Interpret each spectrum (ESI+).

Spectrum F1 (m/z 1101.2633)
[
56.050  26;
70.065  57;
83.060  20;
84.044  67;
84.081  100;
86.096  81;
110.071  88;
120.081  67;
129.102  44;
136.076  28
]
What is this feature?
By mass alone: 136.076 C8H10NO+, 129.102 C6H13N2O+, 120.081 C8H10N+, 110.071 C5H8N3+, 86.096 C5H12N+, 84.081 C5H10N+, 84.044 C4H6NO+, 83.060 C4H7N2+, 70.065 C4H8N+, 56.050 C3H6N+. Commonly read as 136.076 (tyrosine immonium), 120.081 (phenylalanine immonium), 110.071 (histidine immonium), though other structures fit. Formula: undetermined. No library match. tR 287 s.

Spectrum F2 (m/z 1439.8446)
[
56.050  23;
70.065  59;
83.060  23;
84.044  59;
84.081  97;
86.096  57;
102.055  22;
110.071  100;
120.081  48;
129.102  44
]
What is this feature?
By mass alone: 129.102 C6H13N2O+, 120.081 C8H10N+, 110.071 C5H8N3+, 102.055 C4H8NO2+, 86.096 C5H12N+, 84.081 C5H10N+, 84.044 C4H6NO+, 83.060 C4H7N2+, 70.065 C4H8N+, 56.050 C3H6N+. Commonly read as 120.081 (phenylalanine immonium), 110.071 (histidine immonium), 86.096 (leucine or isoleucine immonium), though other structures fit. Formula: undetermined. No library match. tR 288 s.

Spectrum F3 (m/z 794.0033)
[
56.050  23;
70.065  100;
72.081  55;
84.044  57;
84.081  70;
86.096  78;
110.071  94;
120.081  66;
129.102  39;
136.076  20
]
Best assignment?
By mass alone: 136.076 C8H10NO+, 129.102 C6H13N2O+, 120.081 C8H10N+, 110.071 C5H8N3+, 86.096 C5H12N+, 84.081 C5H10N+, 84.044 C4H6NO+, 72.081 C4H10N+, 70.065 C4H8N+, 56.050 C3H6N+. Commonly read as 136.076 (tyrosine immonium), 120.081 (phenylalanine immonium), 110.071 (histidine immonium), though other structures fit. Formula: undetermined. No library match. tR 290 s.

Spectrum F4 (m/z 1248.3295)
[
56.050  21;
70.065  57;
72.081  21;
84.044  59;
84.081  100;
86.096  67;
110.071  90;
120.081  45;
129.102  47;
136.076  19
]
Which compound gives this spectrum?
By mass alone: 136.076 C8H10NO+, 129.102 C6H13N2O+, 120.081 C8H10N+, 110.071 C5H8N3+, 86.096 C5H12N+, 84.081 C5H10N+, 84.044 C4H6NO+, 72.081 C4H10N+, 70.065 C4H8N+, 56.050 C3H6N+. Commonly read as 136.076 (tyrosine immonium), 120.081 (phenylalanine immonium), 110.071 (histidine immonium), though other structures fit. Formula: undetermined. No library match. tR 288 s.

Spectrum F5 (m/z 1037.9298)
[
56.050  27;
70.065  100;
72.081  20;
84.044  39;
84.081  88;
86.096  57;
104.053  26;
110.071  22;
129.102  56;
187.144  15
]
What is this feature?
By mass alone: 129.102 C6H13N2O+, 110.071 C5H8N3+, 86.096 C5H12N+, 84.081 C5H10N+, 84.044 C4H6NO+, 72.081 C4H10N+, 70.065 C4H8N+, 56.050 C3H6N+. Commonly read as 110.071 (histidine immonium), 86.096 (leucine or isoleucine immonium), 84.081 (lysine or pipecolate immonium), though other structures fit. Formula: undetermined. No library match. tR 268 s.

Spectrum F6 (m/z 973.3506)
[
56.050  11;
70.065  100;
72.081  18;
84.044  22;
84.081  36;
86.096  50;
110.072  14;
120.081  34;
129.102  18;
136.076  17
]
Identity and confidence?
By mass alone: 136.076 C8H10NO+, 120.081 C8H10N+, 86.096 C5H12N+, 84.081 C5H10N+, 84.044 C4H6NO+, 72.081 C4H10N+, 70.065 C4H8N+, 56.050 C3H6N+. Commonly read as 136.076 (tyrosine immonium), 120.081 (phenylalanine immonium), 86.096 (leucine or isoleucine immonium), though other structures fit. Formula: undetermined. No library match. tR 288 s.

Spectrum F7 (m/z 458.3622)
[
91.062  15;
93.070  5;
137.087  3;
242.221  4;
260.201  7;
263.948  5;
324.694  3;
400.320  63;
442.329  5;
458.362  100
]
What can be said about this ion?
Candidate ion formulas, none certain: C29H48NO3+ (score 0.77, explains 50%). If right, neutral C29H47NO3, [M+H]+. Assuming C29H48NO3+: main product ions: 442.329 C28H44NO3+, 400.320 C26H42NO2+, 260.201 C17H26NO+, 93.070 C7H9+. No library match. tR 288 s.

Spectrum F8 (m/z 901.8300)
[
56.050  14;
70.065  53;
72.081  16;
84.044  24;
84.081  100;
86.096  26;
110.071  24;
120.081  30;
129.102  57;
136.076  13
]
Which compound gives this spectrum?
By mass alone: 136.076 C8H10NO+, 129.102 C6H13N2O+, 120.081 C8H10N+, 110.071 C5H8N3+, 86.096 C5H12N+, 84.081 C5H10N+, 84.044 C4H6NO+, 72.081 C4H10N+, 70.065 C4H8N+, 56.050 C3H6N+. Commonly read as 120.081 (phenylalanine immonium), 110.071 (histidine immonium), 86.096 (leucine or isoleucine immonium), though other structures fit. Formula: undetermined. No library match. tR 261 s.

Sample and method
Organism: Mus musculus
Instrument: Q Exactive
Preparation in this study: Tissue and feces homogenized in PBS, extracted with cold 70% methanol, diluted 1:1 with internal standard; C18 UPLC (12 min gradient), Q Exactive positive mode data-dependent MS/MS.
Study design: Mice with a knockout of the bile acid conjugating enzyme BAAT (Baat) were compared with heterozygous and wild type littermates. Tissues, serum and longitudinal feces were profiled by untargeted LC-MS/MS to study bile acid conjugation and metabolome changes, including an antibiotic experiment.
Genotype: Baat knockout
Material: liver
Extract: 70% methanol
Study: BAAT knockout mouse metabolome
